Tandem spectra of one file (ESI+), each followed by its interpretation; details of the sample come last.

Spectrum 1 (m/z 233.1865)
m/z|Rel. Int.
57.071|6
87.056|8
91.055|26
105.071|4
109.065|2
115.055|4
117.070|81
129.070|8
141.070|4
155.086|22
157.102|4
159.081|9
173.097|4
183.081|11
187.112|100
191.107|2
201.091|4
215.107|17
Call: Best ion formula, uncertain: C11H25N2O3+. A better scan would help confirm this. Some main peaks are unassigned, so the spectrum may be mixed. Observed at 1134 s.

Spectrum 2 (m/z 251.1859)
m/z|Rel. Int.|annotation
57.034|8|C3H5O+ (C9H22O4 lost)
59.050|100|C3H7O+ (C9H20O4 lost)
64.017|6|
88.048|1|
117.091|30|C6H13O2+ (C6H14O3 lost)
135.102|1|
168.919|2|
175.133|2|
182.896|1|
188.115|7|
195.049|1|
227.039|1|
233.117|1|
234.120|12|
251.184|10|precursor
Call: [M+H]+ of C12H26O5; a weak lead is Tetrapropylene glycol, CC(O)COC(C)COC(C)COC(C)CO or something close to it. Class: Organooxygen compounds. Observed at 1144 s.
Ranked candidates for C12H26O5 [M+H]+: 0.33 Tetrapropylene glycol, CC(O)COC(C)COC(C)COC(C)CO; 0.07 CC(O)COCC(C)OC(C)COCC(C)O; 0.06 1-[2-[2-(2-hydroxypropoxy)propoxy]propoxy]propan-2-ol, CC(O)COCC(C)OCC(C)OCC(C)O; 0.04 3-[3-[3-(3-hydroxypropoxy)propoxy]propoxy]propan-1-ol, OCCCOCCCOCCCOCCCO; 0.50 other

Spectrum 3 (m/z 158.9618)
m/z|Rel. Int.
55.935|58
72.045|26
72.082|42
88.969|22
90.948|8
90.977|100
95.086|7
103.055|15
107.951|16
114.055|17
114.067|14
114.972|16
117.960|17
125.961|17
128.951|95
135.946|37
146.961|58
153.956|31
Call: Reads as inorganic or metal-containing ion. Observed at 1174 s.

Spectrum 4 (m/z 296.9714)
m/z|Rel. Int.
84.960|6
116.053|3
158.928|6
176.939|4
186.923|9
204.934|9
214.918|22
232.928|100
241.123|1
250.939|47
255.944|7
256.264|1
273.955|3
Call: Reads as inorganic or metal-containing ion. Observed at 1202 s.

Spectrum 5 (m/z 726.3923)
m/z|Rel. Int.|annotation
67.055|14|C5H7+
81.071|21|C6H9+
85.029|16|C4H5O2+
93.071|19|C7H9+
95.086|12|C7H11+
97.029|15|C5H5O2+
121.102|17|C9H13+
133.101|19|C10H13+
135.117|16|C10H15+
145.050|13|C6H9O4+
147.117|17|C11H15+
149.133|25|C11H17+
159.117|23|C12H15+
259.206|32|C18H27O+
269.175|100|C15H25O4+
275.201|15|C18H27O2+
349.238|45|C21H33O4+
351.253|70|C21H35O4+
Call: Best ion formula, uncertain: C33H60NO16+. Observed at 1219 s.

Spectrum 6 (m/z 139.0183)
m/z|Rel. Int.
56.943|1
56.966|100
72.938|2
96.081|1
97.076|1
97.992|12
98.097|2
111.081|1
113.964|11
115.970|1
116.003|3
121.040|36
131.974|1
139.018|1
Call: Probably not a sample metabolite as such: calcium adduct ion, CaC4H7N2O+. Observed at 1227 s.

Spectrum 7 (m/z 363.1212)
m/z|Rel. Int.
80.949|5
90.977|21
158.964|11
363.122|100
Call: The ion is C20H20NaO5+. Another ion of the same compound would help confirm this. Observed at 1229 s.

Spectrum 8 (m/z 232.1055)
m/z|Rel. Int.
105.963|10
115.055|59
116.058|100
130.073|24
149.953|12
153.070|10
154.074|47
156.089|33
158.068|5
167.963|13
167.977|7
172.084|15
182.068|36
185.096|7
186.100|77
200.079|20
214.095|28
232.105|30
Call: The ion is C14H15O3+. What was isolated is the M+1 isotope of that ion. Observed at 1232 s.

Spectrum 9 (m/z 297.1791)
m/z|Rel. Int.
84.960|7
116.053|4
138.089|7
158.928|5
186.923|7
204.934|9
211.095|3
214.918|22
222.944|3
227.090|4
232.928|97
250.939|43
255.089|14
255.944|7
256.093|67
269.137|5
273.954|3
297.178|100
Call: Reads as inorganic or metal-containing ion. Observed at 1271 s.

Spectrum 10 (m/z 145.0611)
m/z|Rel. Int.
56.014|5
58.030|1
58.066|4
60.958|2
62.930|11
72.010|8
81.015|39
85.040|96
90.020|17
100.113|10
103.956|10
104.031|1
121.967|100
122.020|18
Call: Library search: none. Formula: undetermined. Precursor loses C2H4O2 to 85.040. Observed at 1272 s.

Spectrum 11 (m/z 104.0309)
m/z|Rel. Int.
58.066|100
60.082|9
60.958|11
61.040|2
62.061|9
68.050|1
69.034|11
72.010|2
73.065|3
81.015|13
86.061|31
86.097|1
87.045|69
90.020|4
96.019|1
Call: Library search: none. Formula: undetermined. Observed at 1275 s.

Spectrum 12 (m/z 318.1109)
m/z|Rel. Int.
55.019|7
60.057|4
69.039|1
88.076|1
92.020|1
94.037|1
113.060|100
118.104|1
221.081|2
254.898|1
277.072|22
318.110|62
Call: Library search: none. Ranked ion formulas (unconfirmed): C14H21ClNO5+ (score 0.20, explains 63%). Fragments with one fitting formula: 113.060 C6H9O2+. Observed at 1278 s.

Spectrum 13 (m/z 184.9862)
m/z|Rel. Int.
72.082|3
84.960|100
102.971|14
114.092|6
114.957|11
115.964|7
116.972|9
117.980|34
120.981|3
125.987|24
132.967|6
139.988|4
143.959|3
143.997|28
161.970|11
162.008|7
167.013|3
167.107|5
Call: Reads as inorganic or metal-containing ion. Observed at 1280 s.

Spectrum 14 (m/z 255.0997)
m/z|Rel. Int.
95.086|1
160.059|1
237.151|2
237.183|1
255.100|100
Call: The ion is C14H16NaO3+. Another ion of the same compound would help confirm this. Observed at 1291 s.

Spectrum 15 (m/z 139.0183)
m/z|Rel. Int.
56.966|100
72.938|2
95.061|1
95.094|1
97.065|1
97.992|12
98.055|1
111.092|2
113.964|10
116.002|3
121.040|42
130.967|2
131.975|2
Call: Probably not a sample metabolite as such: calcium adduct ion, CaC4H7N2O+. Observed at 1314 s.

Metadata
Organism or sample type: Piper betle
Mass spectrometer: Q Exactive
Material: leaf
Title: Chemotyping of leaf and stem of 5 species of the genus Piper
